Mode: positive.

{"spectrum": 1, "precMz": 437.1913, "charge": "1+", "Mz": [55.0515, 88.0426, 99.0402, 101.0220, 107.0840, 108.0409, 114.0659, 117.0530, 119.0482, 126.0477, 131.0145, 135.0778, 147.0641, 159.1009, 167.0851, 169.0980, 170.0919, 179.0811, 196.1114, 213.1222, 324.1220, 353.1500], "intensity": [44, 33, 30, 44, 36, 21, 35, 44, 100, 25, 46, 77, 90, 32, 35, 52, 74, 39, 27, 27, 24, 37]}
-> Tentative composition C24H30NaO6+. This scan alone may not settle the call. Estimated probability 0.83. Retention 136 s.
Structure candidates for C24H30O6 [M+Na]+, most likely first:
- Eplerenone, COC(=O)C1CC2=CC(=O)CCC2(C)C23OC2CC2(C)C(CCC24CCC(=O)O4)C13 24%
- other 76%
Peak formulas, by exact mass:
- 213.1222: C13H18NaO+
- 167.0851: C13H11+
- 159.1009: C8H15O3+
- 147.0641: C6H11O4+
- 135.0778: C7H12NaO+
- 119.0482: C8H7O+
- 117.0530: C5H9O3+
- 99.0402: C3H8NaO2+

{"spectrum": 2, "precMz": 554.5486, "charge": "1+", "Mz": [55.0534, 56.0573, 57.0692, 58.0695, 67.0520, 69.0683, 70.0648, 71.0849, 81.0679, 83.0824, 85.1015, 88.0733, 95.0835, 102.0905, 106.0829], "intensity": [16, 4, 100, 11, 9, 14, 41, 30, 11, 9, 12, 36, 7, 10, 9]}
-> Tentative composition C35H72NO3+. Estimated probability 0.88. Retention 136 s.
Peak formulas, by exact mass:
- 85.1015: C6H13+
- 71.0849: C5H11+
- 69.0683: C5H9+
- 57.0692: C4H9+
- 55.0534: C4H7+

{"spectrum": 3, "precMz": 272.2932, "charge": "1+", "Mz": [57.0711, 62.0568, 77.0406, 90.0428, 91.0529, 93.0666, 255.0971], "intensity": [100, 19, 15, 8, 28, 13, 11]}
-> Tentative composition C17H38NO+. This scan alone may not settle the call. Estimated probability 0.77. Retention 137 s.
Peak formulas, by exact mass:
- 57.0711: C4H9+

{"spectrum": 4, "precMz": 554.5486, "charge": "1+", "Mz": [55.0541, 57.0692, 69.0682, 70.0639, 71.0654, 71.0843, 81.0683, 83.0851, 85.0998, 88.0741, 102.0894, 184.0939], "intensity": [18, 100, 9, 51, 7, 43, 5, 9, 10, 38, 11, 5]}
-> Tentative composition C35H72NO3+. Estimated probability 0.88. Retention 137 s.
Peak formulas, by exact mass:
- 85.0998: C6H13+
- 83.0851: C6H11+
- 81.0683: C6H9+
- 71.0843: C5H11+
- 69.0682: C5H9+
- 57.0692: C4H9+
- 55.0541: C4H7+

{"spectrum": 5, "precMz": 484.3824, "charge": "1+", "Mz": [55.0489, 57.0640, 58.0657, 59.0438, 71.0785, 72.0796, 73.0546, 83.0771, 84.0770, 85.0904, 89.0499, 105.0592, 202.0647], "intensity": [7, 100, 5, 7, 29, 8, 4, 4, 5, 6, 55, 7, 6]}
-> Composition C24H54NO8+; not identified further. This scan alone may not settle the call. Some main peaks are unassigned, so the spectrum may be mixed. Retention 139 s.

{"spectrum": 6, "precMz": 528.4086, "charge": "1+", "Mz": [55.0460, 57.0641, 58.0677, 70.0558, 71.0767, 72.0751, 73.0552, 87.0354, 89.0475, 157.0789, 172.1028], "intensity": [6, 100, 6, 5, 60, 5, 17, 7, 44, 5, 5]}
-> Tentative composition C26H58NO9+. This scan alone may not settle the call. Some main peaks are unassigned, so the spectrum may be mixed. Retention 139 s.

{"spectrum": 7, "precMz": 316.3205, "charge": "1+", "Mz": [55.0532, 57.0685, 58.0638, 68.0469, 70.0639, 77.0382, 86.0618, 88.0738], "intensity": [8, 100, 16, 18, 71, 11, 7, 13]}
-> [M+H]+ of C19H41NO2; a weak lead is 2-[2-hydroxyethyl(pentadecyl)amino]ethanol, CCCCCCCCCCCCCCCN(CCO)CCO or something close to it. Class: Organonitrogen compounds. Estimated probability 0.55. Retention 140 s.
Structure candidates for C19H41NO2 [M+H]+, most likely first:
- 2-[2-hydroxyethyl(pentadecyl)amino]ethanol, CCCCCCCCCCCCCCCN(CCO)CCO 55%
- other 45%
Peak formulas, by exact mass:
- 88.0738: C4H10NO+
- 70.0639: C4H8N+
- 58.0638: C3H8N+
- 57.0685: C4H9+
- 55.0532: C4H7+

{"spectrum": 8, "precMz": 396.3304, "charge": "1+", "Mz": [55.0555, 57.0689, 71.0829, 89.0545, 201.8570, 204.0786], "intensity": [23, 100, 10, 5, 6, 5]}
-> Tentative composition C20H46NO6+. Estimated probability 0.68. Retention 141 s.
Structure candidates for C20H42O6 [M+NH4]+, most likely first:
- 2-[2-[2-[2-(2-decoxyethoxy)ethoxy]ethoxy]ethoxy]ethanol, CCCCCCCCCCOCCOCCOCCOCCOCCO 16%
- CCCCC(CC)CCCOCCOCCOCCOCCOCCO 6%
- CCCCCCC(C)CCOCCOCCOCCOCCOCCO 4%
- other 74%
Peak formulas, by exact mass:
- 57.0689: C4H9+
- 55.0555: C4H7+

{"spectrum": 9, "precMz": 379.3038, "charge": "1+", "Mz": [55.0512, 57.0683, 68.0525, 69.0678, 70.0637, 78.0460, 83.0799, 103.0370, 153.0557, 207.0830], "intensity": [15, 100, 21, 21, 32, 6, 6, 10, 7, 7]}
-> Fragments with one fitting formula: 70.0637 C4H8N+, 57.0683 C4H9+. Often a marker: 70.0637 (proline immonium); isomers are possible. Retention 141 s.

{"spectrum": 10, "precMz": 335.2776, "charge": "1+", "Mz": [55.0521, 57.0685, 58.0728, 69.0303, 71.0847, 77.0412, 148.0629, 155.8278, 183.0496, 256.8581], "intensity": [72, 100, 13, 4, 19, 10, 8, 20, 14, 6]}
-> Composition C18H39O5+; not identified further. This scan alone may not settle the call. Some main peaks are unassigned, so the spectrum may be mixed. Retention 141 s.

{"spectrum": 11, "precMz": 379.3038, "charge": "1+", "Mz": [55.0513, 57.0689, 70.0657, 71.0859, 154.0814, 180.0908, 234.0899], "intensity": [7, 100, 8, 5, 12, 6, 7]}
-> Tentative composition C20H43O6+. This ion alone may not settle the call. Estimated probability 0.76. Retention 141 s.
Peak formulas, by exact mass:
- 71.0859: C5H11+
- 57.0689: C4H9+

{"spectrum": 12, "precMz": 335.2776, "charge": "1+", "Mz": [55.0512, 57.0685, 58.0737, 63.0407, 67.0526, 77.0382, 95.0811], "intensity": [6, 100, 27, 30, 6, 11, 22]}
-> C18H39O5+; most likely C18H38O5 as [M+H]+. No structure assigned. Estimated probability 0.75. Retention 142 s.
Peak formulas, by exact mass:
- 77.0382: C6H5+
- 67.0526: C5H7+
- 57.0685: C4H9+

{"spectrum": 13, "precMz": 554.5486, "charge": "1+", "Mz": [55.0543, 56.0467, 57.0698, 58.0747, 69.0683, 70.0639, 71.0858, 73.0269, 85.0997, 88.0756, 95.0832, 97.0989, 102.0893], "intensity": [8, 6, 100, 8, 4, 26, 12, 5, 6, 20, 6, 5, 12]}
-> Tentative composition C35H72NO3+. Estimated probability 0.88. Retention 144 s.
Peak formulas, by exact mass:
- 85.0997: C6H13+
- 73.0269: C3H5O2+
- 71.0858: C5H11+
- 69.0683: C5H9+
- 57.0698: C4H9+
- 55.0543: C4H7+

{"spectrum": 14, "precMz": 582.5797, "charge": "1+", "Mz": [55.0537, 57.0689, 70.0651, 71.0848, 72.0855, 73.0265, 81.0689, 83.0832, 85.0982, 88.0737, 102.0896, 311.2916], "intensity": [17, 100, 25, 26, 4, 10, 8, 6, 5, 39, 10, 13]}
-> Fragments with one fitting formula: 71.0848 C5H11+, 70.0651 C4H8N+, 57.0689 C4H9+, 55.0537 C4H7+. Often a marker: 70.0651 (proline immonium); isomers are possible. Retention 144 s.

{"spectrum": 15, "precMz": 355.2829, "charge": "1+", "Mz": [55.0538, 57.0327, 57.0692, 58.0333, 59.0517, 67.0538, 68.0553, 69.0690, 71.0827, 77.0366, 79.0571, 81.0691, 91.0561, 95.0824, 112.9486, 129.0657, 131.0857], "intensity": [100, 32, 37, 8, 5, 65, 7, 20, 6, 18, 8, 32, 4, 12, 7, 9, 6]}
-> C21H39O4+; most likely C21H38O4 as [M+H]+. No structure assigned. Estimated probability 0.70. Retention 147 s.
Peak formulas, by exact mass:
- 131.0857: C10H11+
- 81.0691: C6H9+
- 69.0690: C5H9+
- 67.0538: C5H7+
- 57.0692: C4H9+
- 57.0327: C3H5O+
- 55.0538: C4H7+

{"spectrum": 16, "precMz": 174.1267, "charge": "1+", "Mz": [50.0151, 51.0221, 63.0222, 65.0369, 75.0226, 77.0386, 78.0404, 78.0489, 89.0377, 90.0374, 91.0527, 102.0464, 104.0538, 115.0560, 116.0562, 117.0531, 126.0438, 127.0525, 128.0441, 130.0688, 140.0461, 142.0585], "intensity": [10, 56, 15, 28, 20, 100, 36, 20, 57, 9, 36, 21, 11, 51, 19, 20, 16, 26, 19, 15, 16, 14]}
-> Composition C12H16N+; not identified further. This scan alone may not settle the call. Estimated probability 0.97. Retention 148 s.
Peak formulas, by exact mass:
- 91.0527: C7H7+ loss of C5H9N
- 89.0377: C7H5+ loss of C5H11N
- 77.0386: C6H5+ loss of C6H11N
- 65.0369: C5H5+
- 63.0222: C5H3+
- 51.0221: C4H3+

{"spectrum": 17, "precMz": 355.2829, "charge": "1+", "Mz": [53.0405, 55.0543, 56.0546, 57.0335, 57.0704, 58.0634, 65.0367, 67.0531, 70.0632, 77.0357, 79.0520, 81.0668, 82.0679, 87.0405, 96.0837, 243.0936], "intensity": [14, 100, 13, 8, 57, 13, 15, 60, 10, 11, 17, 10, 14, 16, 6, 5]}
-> Fragments with one fitting formula: 58.0634 C3H8N+, 57.0704 C4H9+, 57.0335 C3H5O+, 55.0543 C4H7+. Retention 148 s.

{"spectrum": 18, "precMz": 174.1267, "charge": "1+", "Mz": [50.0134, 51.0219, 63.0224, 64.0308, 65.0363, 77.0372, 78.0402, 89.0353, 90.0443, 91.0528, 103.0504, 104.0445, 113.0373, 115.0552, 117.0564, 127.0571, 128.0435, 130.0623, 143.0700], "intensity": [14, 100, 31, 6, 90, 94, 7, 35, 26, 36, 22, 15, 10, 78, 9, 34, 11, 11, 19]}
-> Composition C12H16N+; not identified further. This scan alone may not settle the call. Estimated probability 0.97. Retention 148 s.
Peak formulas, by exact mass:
- 115.0552: C9H7+ loss of C3H9N
- 91.0528: C7H7+ loss of C5H9N
- 77.0372: C6H5+ loss of C6H11N
- 63.0224: C5H3+
- 51.0219: C4H3+

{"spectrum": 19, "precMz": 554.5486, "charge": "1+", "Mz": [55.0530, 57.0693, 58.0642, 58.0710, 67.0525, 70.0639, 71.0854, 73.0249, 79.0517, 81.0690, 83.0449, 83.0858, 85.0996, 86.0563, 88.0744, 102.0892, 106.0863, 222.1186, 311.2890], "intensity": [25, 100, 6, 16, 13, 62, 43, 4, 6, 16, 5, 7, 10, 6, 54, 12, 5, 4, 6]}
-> Tentative composition C35H72NO3+. Estimated probability 0.88. Retention 148 s.
Peak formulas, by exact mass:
- 85.0996: C6H13+
- 83.0858: C6H11+
- 81.0690: C6H9+
- 71.0854: C5H11+
- 67.0525: C5H7+
- 57.0693: C4H9+
- 55.0530: C4H7+

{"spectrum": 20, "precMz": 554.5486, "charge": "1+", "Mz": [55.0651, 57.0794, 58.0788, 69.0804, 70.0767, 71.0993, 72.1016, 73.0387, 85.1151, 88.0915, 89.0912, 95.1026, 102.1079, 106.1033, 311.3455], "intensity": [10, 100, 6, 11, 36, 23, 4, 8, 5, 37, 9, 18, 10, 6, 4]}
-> Tentative composition C35H72NO3+. This scan alone may not settle the call. Some main peaks are unassigned, so the spectrum may be mixed. Retention 149 s.

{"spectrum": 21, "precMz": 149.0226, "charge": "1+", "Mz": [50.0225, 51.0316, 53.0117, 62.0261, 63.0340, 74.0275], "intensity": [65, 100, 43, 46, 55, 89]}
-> Tentative composition C8H5O3+. Some main peaks are unassigned, so the spectrum may be mixed. Retention 149 s.

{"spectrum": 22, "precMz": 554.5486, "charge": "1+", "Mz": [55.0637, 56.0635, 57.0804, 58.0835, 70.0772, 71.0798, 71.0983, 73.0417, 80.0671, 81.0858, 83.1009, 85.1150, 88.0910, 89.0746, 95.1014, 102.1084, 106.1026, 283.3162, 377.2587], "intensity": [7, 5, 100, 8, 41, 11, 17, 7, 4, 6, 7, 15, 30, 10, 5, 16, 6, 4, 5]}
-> Tentative composition C35H72NO3+. This scan alone may not settle the call. Some main peaks are unassigned, so the spectrum may be mixed. Retention 150 s.

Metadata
Organism: Antarctic bacteria
Instrument: Agilent QTOF
Medium: ES
Study: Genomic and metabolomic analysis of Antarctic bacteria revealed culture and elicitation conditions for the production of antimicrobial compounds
Tags: Metabolome, Antarctic, Bacteria
MassIVE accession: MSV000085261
